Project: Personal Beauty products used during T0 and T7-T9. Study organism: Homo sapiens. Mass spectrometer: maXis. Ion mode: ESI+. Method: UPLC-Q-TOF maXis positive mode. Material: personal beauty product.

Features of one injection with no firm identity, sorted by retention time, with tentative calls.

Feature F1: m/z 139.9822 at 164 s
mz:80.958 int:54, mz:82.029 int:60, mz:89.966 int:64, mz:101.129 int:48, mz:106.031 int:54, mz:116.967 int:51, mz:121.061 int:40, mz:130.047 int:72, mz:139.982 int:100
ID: Likely inorganic or metal-containing ion. This scan alone may not settle the call. Estimated probability 0.73.

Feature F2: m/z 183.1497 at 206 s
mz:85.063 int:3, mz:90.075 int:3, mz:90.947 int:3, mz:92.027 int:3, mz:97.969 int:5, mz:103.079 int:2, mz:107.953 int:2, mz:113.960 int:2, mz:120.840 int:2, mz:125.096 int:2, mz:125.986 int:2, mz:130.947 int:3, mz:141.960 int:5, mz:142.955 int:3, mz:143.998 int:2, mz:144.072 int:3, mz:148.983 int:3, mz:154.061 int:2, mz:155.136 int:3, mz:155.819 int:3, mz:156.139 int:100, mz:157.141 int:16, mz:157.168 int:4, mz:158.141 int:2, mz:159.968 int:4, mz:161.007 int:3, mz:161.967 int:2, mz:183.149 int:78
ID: Likely formula C10H18N2O ([M+H]+, ion C10H19N2O+). This scan alone may not settle the call. Estimated probability 0.86.
Peak formulas, by exact mass: 156.139 = C9H18NO+ | 183.149 = C10H19N2O+ (precursor)

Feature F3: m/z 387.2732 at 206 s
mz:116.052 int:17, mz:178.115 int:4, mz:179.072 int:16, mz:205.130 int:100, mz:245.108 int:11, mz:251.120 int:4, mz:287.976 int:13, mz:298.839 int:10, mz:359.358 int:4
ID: Ion formula C20H36N4NaO2+; adduct and structure open. This scan alone may not settle the call. Estimated probability 0.96.
Peak formulas, by exact mass: 205.130 = C10H18N2NaO+

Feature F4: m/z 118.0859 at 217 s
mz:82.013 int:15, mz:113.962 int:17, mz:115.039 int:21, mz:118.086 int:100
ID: Best ion formula, uncertain: C5H12NO2+. This scan alone may not settle the call.

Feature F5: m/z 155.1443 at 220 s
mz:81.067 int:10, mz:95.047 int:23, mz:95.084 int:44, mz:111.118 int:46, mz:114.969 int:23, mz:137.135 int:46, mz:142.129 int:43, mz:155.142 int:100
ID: Likely formula C10H18O ([M+H]+, ion C10H19O+).

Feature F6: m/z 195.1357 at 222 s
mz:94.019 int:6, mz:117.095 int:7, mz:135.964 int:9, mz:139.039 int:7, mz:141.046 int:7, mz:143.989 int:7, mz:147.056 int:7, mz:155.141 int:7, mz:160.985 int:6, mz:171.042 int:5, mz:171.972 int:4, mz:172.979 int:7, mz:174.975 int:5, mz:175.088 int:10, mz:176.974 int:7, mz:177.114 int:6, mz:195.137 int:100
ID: Ion formula C10H20NaO2+; adduct and structure open. Another ion of the same compound would help confirm this.

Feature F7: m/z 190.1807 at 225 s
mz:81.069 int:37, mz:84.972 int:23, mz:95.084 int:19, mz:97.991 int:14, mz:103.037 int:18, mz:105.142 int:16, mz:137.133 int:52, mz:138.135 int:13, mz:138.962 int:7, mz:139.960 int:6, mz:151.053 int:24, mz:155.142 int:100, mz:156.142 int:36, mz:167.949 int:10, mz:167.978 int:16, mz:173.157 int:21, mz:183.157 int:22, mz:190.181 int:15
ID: Best ion formula, uncertain: C10H24NO2+. Estimated probability 0.84.
Peak formulas, by exact mass: 81.069 = C6H9+ | 95.084 = C7H11+ | 137.133 = C10H17+ | 155.142 = C10H19O+ | 190.181 = C10H24NO2+ (precursor)

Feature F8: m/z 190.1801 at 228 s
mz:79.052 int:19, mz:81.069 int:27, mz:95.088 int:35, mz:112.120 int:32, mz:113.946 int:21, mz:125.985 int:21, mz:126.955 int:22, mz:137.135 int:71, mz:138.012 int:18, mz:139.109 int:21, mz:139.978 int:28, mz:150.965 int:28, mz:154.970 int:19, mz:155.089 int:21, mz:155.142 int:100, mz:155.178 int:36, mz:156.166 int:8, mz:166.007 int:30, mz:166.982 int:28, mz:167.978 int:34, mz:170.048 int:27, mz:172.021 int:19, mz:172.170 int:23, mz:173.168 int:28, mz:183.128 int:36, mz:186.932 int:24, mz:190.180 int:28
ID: Best ion formula, uncertain: C10H24NO2+. Some main peaks are unassigned, so the spectrum may be mixed.

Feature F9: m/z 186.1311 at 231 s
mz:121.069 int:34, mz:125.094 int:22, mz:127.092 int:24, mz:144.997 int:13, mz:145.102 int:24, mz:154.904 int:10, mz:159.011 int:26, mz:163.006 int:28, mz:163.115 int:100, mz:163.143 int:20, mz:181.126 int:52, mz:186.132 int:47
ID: No confident match or formula.

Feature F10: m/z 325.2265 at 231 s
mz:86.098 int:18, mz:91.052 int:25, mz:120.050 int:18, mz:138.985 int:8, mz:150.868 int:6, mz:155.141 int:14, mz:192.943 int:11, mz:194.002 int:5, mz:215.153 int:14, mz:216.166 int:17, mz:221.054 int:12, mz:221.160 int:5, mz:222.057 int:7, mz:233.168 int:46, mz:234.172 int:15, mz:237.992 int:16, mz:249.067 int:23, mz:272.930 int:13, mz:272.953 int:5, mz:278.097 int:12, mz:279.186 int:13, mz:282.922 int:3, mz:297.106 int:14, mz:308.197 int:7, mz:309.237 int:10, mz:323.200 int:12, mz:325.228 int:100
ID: Best ion formula, uncertain: C21H29N2O+. Some main peaks are unassigned, so the spectrum may be mixed.

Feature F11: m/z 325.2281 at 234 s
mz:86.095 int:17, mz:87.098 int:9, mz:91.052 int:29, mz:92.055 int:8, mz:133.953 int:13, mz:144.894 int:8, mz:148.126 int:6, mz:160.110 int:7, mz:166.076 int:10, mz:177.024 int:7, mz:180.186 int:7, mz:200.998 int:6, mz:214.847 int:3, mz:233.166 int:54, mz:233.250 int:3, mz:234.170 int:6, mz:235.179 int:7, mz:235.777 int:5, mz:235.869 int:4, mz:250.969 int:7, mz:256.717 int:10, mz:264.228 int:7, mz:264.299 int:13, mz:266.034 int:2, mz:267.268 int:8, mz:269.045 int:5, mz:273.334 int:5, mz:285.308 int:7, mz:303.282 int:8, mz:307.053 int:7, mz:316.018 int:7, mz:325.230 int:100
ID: Ion formula C21H29N2O+; adduct and structure open.

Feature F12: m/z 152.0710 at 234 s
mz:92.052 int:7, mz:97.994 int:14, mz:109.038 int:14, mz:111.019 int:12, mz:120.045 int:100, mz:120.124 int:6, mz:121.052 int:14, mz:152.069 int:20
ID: Ion formula C8H10NO2+; adduct and structure open. This scan alone may not settle the call. Estimated probability 0.98.
Peak formulas, by exact mass: 120.045 = C7H6NO+ | 152.069 = C8H10NO2+ (precursor)

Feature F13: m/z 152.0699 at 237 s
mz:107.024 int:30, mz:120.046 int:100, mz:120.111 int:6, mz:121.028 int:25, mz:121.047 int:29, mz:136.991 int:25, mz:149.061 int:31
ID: Likely formula C8H9NO2 ([M+H]+, ion C8H10NO2+). Estimated probability 0.82.
Chance of each structure for C8H9NO2 [M+H]+: Methyl anthranilate, COC(=O)c1ccccc1N (29%) | other (71%)
Peak formulas, by exact mass: 120.046 = C7H6NO+ | 121.028 = C7H5O2+

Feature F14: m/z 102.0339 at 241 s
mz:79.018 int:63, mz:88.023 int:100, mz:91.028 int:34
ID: Best ion formula, uncertain: C7H4N+. Another ion of the same compound would help confirm this. Some main peaks are unassigned, so the spectrum may be mixed.

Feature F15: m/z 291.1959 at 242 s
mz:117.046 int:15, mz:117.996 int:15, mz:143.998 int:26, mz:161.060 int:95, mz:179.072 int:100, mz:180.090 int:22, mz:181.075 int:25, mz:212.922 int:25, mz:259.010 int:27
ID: [M+H]+ of C18H26O3; best candidate, uncertain: Octinoxate, CCCCC(CC)COC(=O)C=Cc1ccc(OC)cc1. Some main peaks are unassigned, so the spectrum may be mixed.
